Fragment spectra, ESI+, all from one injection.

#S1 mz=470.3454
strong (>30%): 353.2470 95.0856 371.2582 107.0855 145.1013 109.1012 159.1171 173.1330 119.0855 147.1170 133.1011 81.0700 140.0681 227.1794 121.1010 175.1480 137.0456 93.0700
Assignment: Tentative composition C26H48NO6+. (p = 0.59). tR 3.8 min.
Assigned peaks: 81.0700 = C6H9+ | 93.0700 = C7H9+ | 95.0856 = C7H11+ | 107.0855 = C8H11+ | 109.1012 = C8H13+ | 119.0855 = C9H11+ | 145.1013 = C11H13+ | 147.1170 = C11H15+ | 159.1171 = C12H15+ | 173.1330 = C13H17+ | 175.1480 = C13H19+ | 227.1794 = C17H23+ | 353.2470 = C24H33O2+ (C2H15NO4 lost) | 371.2582 = C24H35O3+ (C2H13NO3 lost)

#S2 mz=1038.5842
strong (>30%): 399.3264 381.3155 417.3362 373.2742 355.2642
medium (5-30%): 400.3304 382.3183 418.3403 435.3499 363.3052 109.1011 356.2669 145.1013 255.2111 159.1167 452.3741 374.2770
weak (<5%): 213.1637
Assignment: Tentative composition C50H88NO21+. (p = 0.53). tR 3.8 min.
Assigned peaks: 109.1011 = C8H13+ | 145.1013 = C11H13+ | 159.1167 = C12H15+ | 213.1637 = C16H21+ | 255.2111 = C19H27+ | 355.2642 = C24H35O2+ | 363.3052 = C27H39+ | 373.2742 = C24H37O3+ | 381.3155 = C27H41O+ | 399.3264 = C27H43O2+ | 417.3362 = C27H45O3+ | 435.3499 = C30H45NO+• | 452.3741 = C27H50NO4+

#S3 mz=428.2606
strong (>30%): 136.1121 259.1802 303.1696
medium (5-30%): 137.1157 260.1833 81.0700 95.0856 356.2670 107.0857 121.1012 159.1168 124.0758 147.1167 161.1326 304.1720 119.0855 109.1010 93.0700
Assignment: Fragments with one fitting formula: 161.1326 C12H17+, 159.1168 C12H15+, 147.1167 C11H15+, 136.1121 C9H14N+, 119.0855 C9H11+, 109.1010 C8H13+, 107.0857 C8H11+, 95.0856 C7H11+, 93.0700 C7H9+, 81.0700 C6H9+. tR 4.0 min.

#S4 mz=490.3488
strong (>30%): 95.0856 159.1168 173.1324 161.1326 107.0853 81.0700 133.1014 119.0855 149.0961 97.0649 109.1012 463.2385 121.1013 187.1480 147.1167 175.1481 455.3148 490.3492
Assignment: C29H48NO5+; most likely C29H44O5 as [M+NH4]+. No structure assigned. (p = 0.83). tR 4.1 min.
Assigned peaks: 81.0700 = C6H9+ | 95.0856 = C7H11+ | 97.0649 = C6H9O+ | 107.0853 = C8H11+ | 109.1012 = C8H13+ | 119.0855 = C9H11+ | 147.1167 = C11H15+ | 149.0961 = C10H13O+ | 159.1168 = C12H15+ | 161.1326 = C12H17+ | 173.1324 = C13H17+ | 175.1481 = C13H19+ | 187.1480 = C14H19+ | 455.3148 = C29H43O4+ (H2O + NH3 lost) | 490.3492 = C29H48NO5+ precursor

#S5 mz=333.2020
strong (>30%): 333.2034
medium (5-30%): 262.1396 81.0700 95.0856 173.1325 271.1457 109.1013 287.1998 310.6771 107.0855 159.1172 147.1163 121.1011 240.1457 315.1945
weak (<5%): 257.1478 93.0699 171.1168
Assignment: Tentative composition C18H30NaO4+. This scan alone may not settle the call. (p = 0.76). tR 4.3 min.
Assigned peaks: 81.0700 = C6H9+ | 93.0699 = C7H9+ | 95.0856 = C7H11+ | 107.0855 = C8H11+ | 109.1013 = C8H13+ | 147.1163 = C11H15+ (C7H15NaO4 lost) | 159.1172 = C12H15+ (C6H15NaO4 lost) | 171.1168 = C13H15+ (C5H15NaO4 lost) | 173.1325 = C13H17+ (C5H13NaO4 lost) | 287.1998 = C17H28NaO2+ (CH2O2 lost) | 315.1945 = C18H28NaO3+ (H2O lost) | 333.2034 = C18H30NaO4+ precursor

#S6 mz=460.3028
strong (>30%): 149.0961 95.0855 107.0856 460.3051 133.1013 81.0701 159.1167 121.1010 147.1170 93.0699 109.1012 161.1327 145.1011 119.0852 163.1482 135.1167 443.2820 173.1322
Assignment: Fragments with one fitting formula: 173.1322 C13H17+, 163.1482 C12H19+, 161.1327 C12H17+, 159.1167 C12H15+, 147.1170 C11H15+, 145.1011 C11H13+, 135.1167 C10H15+, 119.0852 C9H11+, 109.1012 C8H13+, 107.0856 C8H11+, 95.0855 C7H11+, 93.0699 C7H9+, 81.0701 C6H9+. Candidate ion formulas, none certain: C27H42NO5+ (score 0.26, explains 96%). tR 4.5 min.

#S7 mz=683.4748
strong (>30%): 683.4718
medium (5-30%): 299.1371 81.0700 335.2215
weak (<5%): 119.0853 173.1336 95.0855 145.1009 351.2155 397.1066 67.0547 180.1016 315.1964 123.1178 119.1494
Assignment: Fragments with one fitting formula: 145.1009 C11H13+, 123.1178 C9H15+, 119.0853 C9H11+, 95.0855 C7H11+, 81.0700 C6H9+, 67.0547 C5H7+. Candidate ion formulas, none certain: C37H68N2O7P+ (score 0.12, explains 88%). tR 4.9 min.

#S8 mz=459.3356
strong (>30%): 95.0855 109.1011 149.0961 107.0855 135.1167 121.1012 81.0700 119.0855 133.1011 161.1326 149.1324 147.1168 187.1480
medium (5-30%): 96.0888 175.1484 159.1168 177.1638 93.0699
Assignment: Fragments with one fitting formula: 161.1326 C12H17+, 159.1168 C12H15+, 149.1324 C11H17+, 147.1168 C11H15+, 135.1167 C10H15+, 119.0855 C9H11+, 109.1011 C8H13+, 107.0855 C8H11+, 95.0855 C7H11+, 93.0699 C7H9+, 81.0700 C6H9+. Candidate ion formulas, none certain: C31H43N2O+ (score 0.21, explains 96%). tR 5.1 min.

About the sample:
Sample origin: Mus musculus
Instrument: Q Exactive
Study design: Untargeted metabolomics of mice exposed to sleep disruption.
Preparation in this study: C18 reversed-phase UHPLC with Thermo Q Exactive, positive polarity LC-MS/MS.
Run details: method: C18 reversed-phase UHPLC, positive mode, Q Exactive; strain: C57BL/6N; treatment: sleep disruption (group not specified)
Data set: ONR MouseStudy
